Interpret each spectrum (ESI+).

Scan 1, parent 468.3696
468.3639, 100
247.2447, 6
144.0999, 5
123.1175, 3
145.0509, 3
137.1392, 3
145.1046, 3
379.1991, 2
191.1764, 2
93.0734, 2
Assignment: Tentative composition C27H50NO5+. tR 3.5 min.

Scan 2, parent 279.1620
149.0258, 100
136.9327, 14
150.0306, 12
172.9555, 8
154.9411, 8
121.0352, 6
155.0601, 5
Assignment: Ion C16H23O4+, likely [M+H]+ of C16H22O4; structure open. Much of the strong signal is not assigned to this ion. tR 4.3 min.

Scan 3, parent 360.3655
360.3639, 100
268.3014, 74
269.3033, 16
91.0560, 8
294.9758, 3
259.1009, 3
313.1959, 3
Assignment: [M]+ of C25H46N; probably Cetalkonium, CCCCCCCCCCCCCCCC[N+](C)(C)Cc1ccccc1 or a near isomer. tR 4.8 min.
Ranked candidates for C25H46N [M]+: Cetalkonium, CCCCCCCCCCCCCCCC[N+](C)(C)Cc1ccccc1 42% | other 58%
Peaks: 91.0560 C7H7+ | 268.3014 C18H38N+ (loss of C7H8) | 360.3639 C25H46N+ precursor

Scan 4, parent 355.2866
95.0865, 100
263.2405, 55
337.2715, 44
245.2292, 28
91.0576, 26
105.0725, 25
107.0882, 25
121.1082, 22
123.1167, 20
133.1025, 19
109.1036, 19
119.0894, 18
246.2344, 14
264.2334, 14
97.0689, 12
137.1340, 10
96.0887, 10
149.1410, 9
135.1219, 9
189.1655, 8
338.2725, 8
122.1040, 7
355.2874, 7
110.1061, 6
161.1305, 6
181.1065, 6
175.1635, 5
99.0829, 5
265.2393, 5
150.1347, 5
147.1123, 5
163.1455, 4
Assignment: Ion C21H39O4+, likely [M+H]+ of C21H38O4; structure open. tR 5.0 min.
Peaks: 95.0865 C7H11+ | 123.1167 C9H15+ | 133.1025 C10H13+ | 137.1340 C10H17+ | 189.1655 C14H21+ | 245.2292 C18H29+ | 263.2405 C18H31O+ (loss of C3H8O3) | 337.2715 C21H37O3+ (loss of H2O) | 355.2874 C21H39O4+ precursor

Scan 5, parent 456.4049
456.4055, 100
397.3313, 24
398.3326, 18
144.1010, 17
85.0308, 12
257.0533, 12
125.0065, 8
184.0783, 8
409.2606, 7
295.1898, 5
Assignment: Tentative composition C27H54NO4+. tR 5.3 min.

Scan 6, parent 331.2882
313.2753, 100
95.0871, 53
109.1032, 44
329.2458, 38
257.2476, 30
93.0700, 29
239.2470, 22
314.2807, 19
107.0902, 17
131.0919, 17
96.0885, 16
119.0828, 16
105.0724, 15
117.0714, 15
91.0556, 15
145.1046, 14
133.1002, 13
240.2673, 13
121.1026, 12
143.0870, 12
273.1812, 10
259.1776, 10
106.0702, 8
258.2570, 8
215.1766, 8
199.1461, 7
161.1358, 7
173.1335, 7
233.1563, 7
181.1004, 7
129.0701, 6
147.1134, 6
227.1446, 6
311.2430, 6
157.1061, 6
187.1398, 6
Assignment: Tentative composition C19H39O4+. tR 5.5 min.
Peaks: 91.0556 C7H7+ | 93.0700 C7H9+ | 95.0871 C7H11+ | 109.1032 C8H13+ | 117.0714 C9H9+ | 121.1026 C9H13+ | 133.1002 C10H13+ | 173.1335 C13H17+ | 257.2476 C16H33O2+ (loss of C3H6O2) | 313.2753 C19H37O3+ (loss of H2O)

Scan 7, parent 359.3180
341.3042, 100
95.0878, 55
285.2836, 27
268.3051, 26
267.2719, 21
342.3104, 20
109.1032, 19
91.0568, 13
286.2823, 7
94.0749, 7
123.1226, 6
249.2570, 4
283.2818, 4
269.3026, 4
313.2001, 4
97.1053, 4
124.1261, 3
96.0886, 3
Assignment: Probably MG 18:0, C21H42O4, as [M+H]+. Much of the strong signal is not assigned to this ion. tR 6.5 min.

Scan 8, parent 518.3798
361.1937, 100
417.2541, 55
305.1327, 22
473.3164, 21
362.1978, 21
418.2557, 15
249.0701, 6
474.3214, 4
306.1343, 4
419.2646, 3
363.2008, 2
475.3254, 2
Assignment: Ranked ion formulas (unconfirmed): C38H48N+ 0.13. Precursor loses C2H7N to 473.3164. tR 7.4 min.

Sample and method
Acquired on: micrOTOF-Q II
Preparation in this study: Heart tissue extracted into aqueous and organic phases; analysed by LC-MS on a micrOTOF-Q II.
Run type: pooled QC
Dataset: Determinants of Chagas disease progression
Accession: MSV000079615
